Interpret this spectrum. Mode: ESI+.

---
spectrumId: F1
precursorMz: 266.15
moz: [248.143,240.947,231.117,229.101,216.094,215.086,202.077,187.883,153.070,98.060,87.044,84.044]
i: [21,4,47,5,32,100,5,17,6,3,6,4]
Low-mass fragments fit 87.044 C4H7O2+. No confident formula. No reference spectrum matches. Retention 0.2 min.

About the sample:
Source: Homo sapiens
Mass spectrometer: Q Exactive
This injection: material: urine; extract: chloroform/methanol/water (1:3:1); method: pHILIC, Q Exactive, positive mode MS/MS; smoking: NonSmoker; clinical group: resistant hypertension patients
Data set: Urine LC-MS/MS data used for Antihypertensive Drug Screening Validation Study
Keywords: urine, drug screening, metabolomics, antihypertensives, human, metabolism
